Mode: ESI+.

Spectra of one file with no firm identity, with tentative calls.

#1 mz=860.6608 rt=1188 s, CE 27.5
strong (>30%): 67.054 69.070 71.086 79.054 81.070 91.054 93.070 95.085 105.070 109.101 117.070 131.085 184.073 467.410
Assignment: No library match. No confident formula. Fragments with one fitting formula: 131.085 C10H11+, 117.070 C9H9+, 109.101 C8H13+, 105.070 C8H9+, 95.085 C7H11+, 93.070 C7H9+, 91.054 C7H7+, 81.070 C6H9+, 79.054 C6H7+, 71.086 C5H11+, 69.070 C5H9+, 67.054 C5H7+. Often a marker: 91.054 (benzyl or tropylium); isomers are possible.

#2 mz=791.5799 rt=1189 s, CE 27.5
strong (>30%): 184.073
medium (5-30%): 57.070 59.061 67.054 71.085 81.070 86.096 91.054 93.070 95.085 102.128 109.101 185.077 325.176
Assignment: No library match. No confident formula. Fragments with one fitting formula: 109.101 C8H13+, 102.128 C6H16N+, 95.085 C7H11+, 93.070 C7H9+, 91.054 C7H7+, 86.096 C5H12N+, 81.070 C6H9+, 71.085 C5H11+, 67.054 C5H7+, 59.061 C2H7N2+, 57.070 C4H9+.

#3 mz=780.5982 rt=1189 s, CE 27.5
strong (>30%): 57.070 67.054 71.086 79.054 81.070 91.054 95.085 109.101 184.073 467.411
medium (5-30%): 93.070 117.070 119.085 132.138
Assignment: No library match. No confident formula. Fragments with one fitting formula: 132.138 C7H18NO+, 119.085 C9H11+, 117.070 C9H9+, 109.101 C8H13+, 95.085 C7H11+, 93.070 C7H9+, 91.054 C7H7+, 81.070 C6H9+, 79.054 C6H7+, 71.086 C5H11+, 67.054 C5H7+, 57.070 C4H9+. Often a marker: 91.054 (benzyl or tropylium); isomers are possible.
